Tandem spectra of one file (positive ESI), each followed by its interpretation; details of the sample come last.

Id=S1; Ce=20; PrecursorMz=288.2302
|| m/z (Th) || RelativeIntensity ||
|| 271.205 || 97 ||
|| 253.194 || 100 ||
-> Ion formula C19H30NO+; adduct and structure open. Estimated probability 0.98. tR 1.3 min.
Peak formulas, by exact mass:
  271.205 C19H27O+ (NH3 lost)
  253.194 C19H25+ (H2O + NH3 lost)

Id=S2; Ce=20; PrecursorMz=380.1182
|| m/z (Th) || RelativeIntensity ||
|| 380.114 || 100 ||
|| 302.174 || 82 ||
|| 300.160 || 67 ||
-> Best ion formula, uncertain: C16H23NNaO6S+. This ion alone may not settle the call. tR 1.3 min.

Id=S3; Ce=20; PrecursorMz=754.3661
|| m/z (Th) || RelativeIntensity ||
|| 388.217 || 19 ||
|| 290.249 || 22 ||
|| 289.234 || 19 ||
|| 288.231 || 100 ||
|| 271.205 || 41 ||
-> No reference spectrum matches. No formula scored well. tR 1.3 min.

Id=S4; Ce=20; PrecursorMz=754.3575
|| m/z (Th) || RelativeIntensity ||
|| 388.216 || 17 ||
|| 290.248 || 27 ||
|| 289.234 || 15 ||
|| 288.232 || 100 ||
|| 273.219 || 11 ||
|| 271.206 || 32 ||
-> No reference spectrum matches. No formula scored well. tR 1.4 min.

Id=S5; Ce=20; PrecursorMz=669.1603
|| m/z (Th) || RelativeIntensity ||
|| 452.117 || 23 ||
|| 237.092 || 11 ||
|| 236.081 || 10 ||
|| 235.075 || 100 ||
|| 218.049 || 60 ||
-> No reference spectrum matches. Formula candidates: C29H34O16P+ (score 0.46, explains 100%). tR 1.5 min.

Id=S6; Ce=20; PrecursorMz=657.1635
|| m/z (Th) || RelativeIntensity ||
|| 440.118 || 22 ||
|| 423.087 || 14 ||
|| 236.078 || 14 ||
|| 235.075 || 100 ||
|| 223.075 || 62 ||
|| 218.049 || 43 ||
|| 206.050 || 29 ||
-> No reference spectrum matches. Formula candidates: C27H33N2O15S+ (score 0.08, explains 100%). tR 1.5 min.

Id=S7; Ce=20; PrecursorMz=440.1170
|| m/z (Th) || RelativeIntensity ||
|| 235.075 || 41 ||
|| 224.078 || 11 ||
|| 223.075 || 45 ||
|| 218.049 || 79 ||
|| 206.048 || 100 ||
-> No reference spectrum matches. Formula candidates: C12H27NO14P+ (score 0.24, explains 100%). tR 1.6 min.

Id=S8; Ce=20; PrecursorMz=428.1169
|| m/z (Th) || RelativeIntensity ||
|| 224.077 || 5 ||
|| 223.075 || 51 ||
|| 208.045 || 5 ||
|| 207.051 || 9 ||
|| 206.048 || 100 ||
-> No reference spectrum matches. Formula candidates: C22H22NO6S+ (score 0.26, explains 100%). tR 1.8 min.

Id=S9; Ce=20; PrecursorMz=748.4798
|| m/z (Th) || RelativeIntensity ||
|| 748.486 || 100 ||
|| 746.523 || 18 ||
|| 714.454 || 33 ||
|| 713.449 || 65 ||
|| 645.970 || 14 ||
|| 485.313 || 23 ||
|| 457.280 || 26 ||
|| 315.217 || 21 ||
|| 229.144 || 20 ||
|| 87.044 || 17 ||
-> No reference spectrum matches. Formula candidates: C38H71NO11P+ (score 0.11, explains 87%). Neutral losses: H2O + NH3 to 713.449. Small ions: 87.044 C4H7O2+. tR 1.8 min.

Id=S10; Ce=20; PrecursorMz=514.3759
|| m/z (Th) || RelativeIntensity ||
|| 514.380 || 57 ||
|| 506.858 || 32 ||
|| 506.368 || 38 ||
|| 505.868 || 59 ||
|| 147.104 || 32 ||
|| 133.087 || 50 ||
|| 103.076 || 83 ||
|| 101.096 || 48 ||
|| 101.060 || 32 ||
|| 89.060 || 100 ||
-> Likely multiply charged ion. This ion alone may not settle the call. Estimated probability 0.90. tR 1.8 min.

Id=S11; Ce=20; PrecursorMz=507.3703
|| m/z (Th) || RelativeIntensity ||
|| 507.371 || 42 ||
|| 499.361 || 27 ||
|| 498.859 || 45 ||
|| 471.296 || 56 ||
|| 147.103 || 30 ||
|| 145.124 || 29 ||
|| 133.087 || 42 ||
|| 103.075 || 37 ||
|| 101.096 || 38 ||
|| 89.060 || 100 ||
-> Likely multiply charged ion. This ion alone may not settle the call. Estimated probability 0.90. tR 1.9 min.

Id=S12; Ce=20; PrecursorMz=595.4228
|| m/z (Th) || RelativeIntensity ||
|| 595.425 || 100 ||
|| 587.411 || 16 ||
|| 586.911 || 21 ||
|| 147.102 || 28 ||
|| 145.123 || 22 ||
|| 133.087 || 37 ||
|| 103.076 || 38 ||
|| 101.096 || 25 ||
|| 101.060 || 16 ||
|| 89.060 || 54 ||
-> Likely multiply charged ion. This ion alone may not settle the call. Estimated probability 0.90. The spectrum may be mixed. tR 1.9 min.

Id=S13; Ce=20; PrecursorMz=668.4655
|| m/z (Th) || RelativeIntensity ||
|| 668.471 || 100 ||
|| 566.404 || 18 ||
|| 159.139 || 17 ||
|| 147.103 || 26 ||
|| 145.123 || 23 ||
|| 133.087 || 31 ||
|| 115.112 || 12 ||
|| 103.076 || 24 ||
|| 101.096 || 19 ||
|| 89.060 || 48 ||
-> Best ion formula, uncertain: C35H68NNaO7P+. This spectrum alone may not be enough to confirm it. Estimated probability 0.72. The spectrum may be mixed. tR 1.9 min.
Peak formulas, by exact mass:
  668.471 precursor
  159.139 C9H19O2+
  147.103 C7H15O3+
  145.123 C8H17O2+
  115.112 C7H15O+
  103.076 C5H11O2+
  101.096 C6H13O+

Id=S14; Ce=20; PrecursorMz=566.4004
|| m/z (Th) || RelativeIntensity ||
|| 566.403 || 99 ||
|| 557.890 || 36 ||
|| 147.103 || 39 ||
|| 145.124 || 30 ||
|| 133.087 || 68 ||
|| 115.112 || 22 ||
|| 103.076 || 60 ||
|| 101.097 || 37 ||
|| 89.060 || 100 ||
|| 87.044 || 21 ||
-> Likely multiply charged ion. This ion alone may not settle the call. Estimated probability 0.90. The spectrum may be mixed. tR 2.0 min.

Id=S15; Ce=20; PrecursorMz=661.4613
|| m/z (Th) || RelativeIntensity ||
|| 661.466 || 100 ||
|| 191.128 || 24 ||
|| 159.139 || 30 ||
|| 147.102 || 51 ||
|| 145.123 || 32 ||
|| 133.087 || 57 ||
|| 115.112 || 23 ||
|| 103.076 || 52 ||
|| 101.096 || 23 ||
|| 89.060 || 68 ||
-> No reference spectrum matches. No formula scored well. Small ions: 89.060 C4H9O2+. Commonly read as 89.060 (polyethylene glycol unit), though other structures fit. The spectrum may be mixed. tR 2.0 min.

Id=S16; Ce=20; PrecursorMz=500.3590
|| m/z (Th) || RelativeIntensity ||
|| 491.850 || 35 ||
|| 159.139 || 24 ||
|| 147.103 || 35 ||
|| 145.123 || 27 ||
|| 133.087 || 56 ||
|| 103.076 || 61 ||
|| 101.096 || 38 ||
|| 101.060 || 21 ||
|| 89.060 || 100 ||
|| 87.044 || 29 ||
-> Likely multiply charged ion. This ion alone may not settle the call. Estimated probability 0.90. tR 2.0 min.

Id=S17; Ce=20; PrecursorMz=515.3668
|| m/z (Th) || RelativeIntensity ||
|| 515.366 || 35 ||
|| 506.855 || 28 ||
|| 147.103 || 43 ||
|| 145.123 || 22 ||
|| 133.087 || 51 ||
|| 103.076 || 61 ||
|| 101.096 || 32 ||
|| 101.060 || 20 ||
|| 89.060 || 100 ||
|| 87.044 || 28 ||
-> Likely multiply charged ion. This ion alone may not settle the call. Estimated probability 0.90. The spectrum may be mixed. tR 2.0 min.

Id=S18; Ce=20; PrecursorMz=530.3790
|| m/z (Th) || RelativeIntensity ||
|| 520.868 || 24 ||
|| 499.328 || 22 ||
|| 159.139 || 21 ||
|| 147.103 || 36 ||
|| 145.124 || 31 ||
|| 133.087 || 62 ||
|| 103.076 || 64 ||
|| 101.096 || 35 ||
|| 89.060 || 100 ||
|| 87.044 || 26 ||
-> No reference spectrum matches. No formula scored well. Small ions: 89.060 C4H9O2+, 87.044 C4H7O2+. Commonly read as 89.060 (polyethylene glycol unit), though other structures fit. The spectrum may be mixed. tR 2.0 min.

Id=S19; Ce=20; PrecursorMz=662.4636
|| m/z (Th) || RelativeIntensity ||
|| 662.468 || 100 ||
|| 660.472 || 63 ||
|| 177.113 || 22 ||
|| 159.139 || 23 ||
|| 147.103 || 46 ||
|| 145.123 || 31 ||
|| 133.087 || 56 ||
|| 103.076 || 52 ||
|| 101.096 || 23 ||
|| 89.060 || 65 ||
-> Best ion formula, uncertain: C31H68NO13+. A better scan would help confirm this. Estimated probability 0.73. The spectrum may be mixed. tR 2.0 min.
Peak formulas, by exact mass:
  662.468 precursor
  177.113 C8H17O4+
  159.139 C9H19O2+
  147.103 C7H15O3+
  145.123 C8H17O2+
  133.087 C6H13O3+
  103.076 C5H11O2+
  101.096 C6H13O+
  89.060 C4H9O2+

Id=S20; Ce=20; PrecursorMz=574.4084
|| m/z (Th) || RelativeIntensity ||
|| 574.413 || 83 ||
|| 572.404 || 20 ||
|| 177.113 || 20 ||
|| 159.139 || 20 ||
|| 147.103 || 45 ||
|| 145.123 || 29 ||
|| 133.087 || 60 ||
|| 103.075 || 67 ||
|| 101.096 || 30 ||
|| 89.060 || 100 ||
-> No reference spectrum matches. No formula scored well. Small ions: 89.060 C4H9O2+. Commonly read as 89.060 (polyethylene glycol unit), though other structures fit. The spectrum may be mixed. tR 2.0 min.

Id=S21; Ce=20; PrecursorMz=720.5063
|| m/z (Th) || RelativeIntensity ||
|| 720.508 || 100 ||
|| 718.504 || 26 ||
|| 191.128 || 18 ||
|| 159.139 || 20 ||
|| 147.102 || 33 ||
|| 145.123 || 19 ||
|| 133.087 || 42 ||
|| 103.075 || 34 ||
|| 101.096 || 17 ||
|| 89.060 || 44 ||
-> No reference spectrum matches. Formula candidates: C41H70NO9+ (score 0.24, explains 90%). Small ions: 89.060 C4H9O2+. Commonly read as 89.060 (polyethylene glycol unit), though other structures fit. The spectrum may be mixed. tR 2.0 min.

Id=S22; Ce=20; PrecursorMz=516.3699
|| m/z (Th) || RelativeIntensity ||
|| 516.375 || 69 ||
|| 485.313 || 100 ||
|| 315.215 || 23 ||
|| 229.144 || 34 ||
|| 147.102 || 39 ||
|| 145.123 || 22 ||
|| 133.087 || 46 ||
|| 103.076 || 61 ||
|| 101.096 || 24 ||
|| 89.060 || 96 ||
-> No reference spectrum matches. No formula scored well. Small ions: 89.060 C4H9O2+. Commonly read as 89.060 (polyethylene glycol unit), though other structures fit. tR 2.0 min.

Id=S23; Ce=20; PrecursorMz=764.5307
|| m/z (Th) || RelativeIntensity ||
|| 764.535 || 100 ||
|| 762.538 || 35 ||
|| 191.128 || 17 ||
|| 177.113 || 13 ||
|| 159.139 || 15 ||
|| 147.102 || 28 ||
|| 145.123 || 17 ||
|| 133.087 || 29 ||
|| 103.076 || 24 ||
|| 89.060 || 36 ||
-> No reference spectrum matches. No formula scored well. Small ions: 89.060 C4H9O2+. Commonly read as 89.060 (polyethylene glycol unit), though other structures fit. The spectrum may be mixed. tR 2.0 min.

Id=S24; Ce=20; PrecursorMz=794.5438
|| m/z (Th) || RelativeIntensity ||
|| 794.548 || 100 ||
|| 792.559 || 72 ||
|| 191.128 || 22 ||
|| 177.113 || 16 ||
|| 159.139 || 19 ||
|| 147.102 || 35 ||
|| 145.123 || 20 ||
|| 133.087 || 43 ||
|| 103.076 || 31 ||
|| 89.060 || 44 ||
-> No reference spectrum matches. No formula scored well. Small ions: 89.060 C4H9O2+. Commonly read as 89.060 (polyethylene glycol unit), though other structures fit. tR 2.1 min.

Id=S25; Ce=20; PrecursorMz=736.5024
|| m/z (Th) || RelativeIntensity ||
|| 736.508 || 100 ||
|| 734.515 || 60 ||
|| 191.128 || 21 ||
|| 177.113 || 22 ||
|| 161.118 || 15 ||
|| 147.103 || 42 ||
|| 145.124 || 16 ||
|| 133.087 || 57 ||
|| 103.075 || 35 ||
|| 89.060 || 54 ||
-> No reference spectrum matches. No formula scored well. Small ions: 89.060 C4H9O2+. Commonly read as 89.060 (polyethylene glycol unit), though other structures fit. The spectrum may be mixed. tR 2.1 min.

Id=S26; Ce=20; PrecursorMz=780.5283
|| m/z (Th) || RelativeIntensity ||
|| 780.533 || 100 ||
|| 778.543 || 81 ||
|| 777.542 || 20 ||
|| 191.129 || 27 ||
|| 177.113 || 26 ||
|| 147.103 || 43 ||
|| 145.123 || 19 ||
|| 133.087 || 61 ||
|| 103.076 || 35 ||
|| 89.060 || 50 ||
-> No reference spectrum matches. No formula scored well. Small ions: 89.060 C4H9O2+. Commonly read as 89.060 (polyethylene glycol unit), though other structures fit. The spectrum may be mixed. tR 2.1 min.

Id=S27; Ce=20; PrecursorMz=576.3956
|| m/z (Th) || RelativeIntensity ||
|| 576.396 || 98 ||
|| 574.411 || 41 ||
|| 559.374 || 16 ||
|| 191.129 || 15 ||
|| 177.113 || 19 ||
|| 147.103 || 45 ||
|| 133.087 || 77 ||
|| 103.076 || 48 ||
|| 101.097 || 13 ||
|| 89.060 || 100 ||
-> Ion C26H58NO12+, likely [M+NH4]+ of C26H54O12; structure open. A better scan would help confirm this. Estimated probability 0.87. tR 2.2 min.
Peak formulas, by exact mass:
  576.396 precursor
  559.374 C26H55O12+ (NH3 lost)
  191.129 C9H19O4+
  177.113 C8H17O4+
  147.103 C7H15O3+
  133.087 C6H13O3+
  103.076 C5H11O2+
  101.097 C6H13O+
  89.060 C4H9O2+

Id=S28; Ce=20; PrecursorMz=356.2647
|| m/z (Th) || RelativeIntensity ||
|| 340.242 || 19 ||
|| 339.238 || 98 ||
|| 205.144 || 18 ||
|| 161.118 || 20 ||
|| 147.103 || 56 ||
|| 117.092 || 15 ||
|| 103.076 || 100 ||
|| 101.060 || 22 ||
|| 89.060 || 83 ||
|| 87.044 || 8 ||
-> Ion C16H38NO7+, likely [M+NH4]+ of C16H34O7; structure open. Class: Organooxygen compounds. A better scan would help confirm this. Estimated probability 0.91. tR 2.2 min.
Chance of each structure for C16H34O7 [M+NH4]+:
  0.07 OCCCOCCCOCCCOCCCOCCOCCO (in silico)
  0.04 CC(O)COC(C)COC(C)COC(C)COCCOCCO
  0.89 not listed
Peak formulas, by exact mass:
  339.238 C16H35O7+ (NH3 lost)
  161.118 C8H17O3+ (C8H21NO4 lost)
  147.103 C7H15O3+
  117.092 C6H13O2+
  103.076 C5H11O2+
  101.060 C5H9O2+
  89.060 C4H9O2+
  87.044 C4H7O2+

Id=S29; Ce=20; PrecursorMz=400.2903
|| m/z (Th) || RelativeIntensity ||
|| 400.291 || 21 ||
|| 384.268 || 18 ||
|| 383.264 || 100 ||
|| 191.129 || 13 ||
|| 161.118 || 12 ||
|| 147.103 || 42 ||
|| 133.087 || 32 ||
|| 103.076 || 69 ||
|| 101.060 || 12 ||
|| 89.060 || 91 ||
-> Ion C18H42NO8+, likely [M+NH4]+ of C18H38O8; structure open. Class: Organooxygen compounds. Estimated probability 0.84. tR 2.2 min.
Peak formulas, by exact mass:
  400.291 precursor
  383.264 C18H39O8+ (NH3 lost)
  191.129 C9H19O4+
  161.118 C8H17O3+
  147.103 C7H15O3+
  133.087 C6H13O3+
  103.076 C5H11O2+
  101.060 C5H9O2+
  89.060 C4H9O2+

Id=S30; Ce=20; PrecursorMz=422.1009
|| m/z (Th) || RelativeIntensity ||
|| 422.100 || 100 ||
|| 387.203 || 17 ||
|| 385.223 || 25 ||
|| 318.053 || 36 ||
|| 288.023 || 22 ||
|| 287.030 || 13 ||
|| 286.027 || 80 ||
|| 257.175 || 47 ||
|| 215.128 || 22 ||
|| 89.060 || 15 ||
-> Likely O-Des[2-aminoethyl]-O-carboxymethyl dehydroamlodipine, CCOC(=O)c1c(COCC(=O)O)nc(C)c(C(=O)OC)c1-c1ccccc1Cl (C20H20ClNO7, [M+H]+). Class: Benzene and substituted derivatives. Estimated probability 0.85. tR 2.3 min.
Chance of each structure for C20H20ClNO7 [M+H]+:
  0.85 O-Des[2-aminoethyl]-O-carboxymethyl dehydroamlodipine, CCOC(=O)c1c(COCC(=O)O)nc(C)c(C(=O)OC)c1-c1ccccc1Cl
  0.15 not listed
Peak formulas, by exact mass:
  422.100 precursor
  318.053 C16H13ClNO4+ (C4H8O3 lost)
  286.027 C15H9ClNO3+ (C5H12O4 lost)
  89.060 C4H9O2+

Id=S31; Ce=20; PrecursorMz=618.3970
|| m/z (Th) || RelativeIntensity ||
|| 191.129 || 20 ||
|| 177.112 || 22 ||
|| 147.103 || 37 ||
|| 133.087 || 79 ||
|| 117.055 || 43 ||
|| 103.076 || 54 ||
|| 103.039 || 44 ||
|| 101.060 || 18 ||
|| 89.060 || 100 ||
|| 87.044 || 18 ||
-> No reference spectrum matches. No formula scored well. Small ions: 103.039 C4H7O3+, 89.060 C4H9O2+, 87.044 C4H7O2+. Commonly read as 89.060 (polyethylene glycol unit), though other structures fit. tR 2.4 min.

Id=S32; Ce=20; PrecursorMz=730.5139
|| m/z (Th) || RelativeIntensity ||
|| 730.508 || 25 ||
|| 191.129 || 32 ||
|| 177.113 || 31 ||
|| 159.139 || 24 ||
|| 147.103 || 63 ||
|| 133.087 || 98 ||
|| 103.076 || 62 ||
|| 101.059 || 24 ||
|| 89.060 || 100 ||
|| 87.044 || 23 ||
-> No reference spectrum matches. Formula candidates: C39H72NO11+ (score 0.11, explains 93%). Small ions: 89.060 C4H9O2+, 87.044 C4H7O2+. Commonly read as 89.060 (polyethylene glycol unit), though other structures fit. The spectrum may be mixed. tR 2.4 min.

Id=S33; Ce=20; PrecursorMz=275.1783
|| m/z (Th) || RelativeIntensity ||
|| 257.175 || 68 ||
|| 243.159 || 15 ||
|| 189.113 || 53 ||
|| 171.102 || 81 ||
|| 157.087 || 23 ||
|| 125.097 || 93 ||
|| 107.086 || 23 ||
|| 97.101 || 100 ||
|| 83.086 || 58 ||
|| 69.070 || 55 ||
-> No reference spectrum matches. No formula scored well. Small ions: 97.101 C7H13+, 83.086 C6H11+, 69.070 C5H9+. tR 2.4 min.

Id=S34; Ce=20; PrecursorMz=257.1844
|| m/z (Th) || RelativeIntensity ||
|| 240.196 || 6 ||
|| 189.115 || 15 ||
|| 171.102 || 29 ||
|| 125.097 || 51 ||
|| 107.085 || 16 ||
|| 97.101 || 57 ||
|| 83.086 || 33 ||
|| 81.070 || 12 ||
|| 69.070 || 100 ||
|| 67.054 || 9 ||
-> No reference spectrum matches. Formula candidates: C13H25N2O3+ (score 0.11, explains 85%). Small ions: 97.101 C7H13+, 83.086 C6H11+, 69.070 C5H9+. tR 2.4 min.

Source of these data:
Source: Homo sapiens
Instrument: Bruker Impact II QqTOF
Study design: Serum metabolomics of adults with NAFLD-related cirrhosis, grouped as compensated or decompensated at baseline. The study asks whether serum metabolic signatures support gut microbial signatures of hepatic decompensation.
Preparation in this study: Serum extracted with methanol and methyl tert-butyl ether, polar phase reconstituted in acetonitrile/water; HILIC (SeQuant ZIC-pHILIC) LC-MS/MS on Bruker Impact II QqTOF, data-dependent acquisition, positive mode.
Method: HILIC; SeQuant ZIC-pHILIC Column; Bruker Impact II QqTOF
Material: serum
Clinical group: compensated NAFLD-related cirrhosis
Title: Cirrhosis-related metabolomics study
Repository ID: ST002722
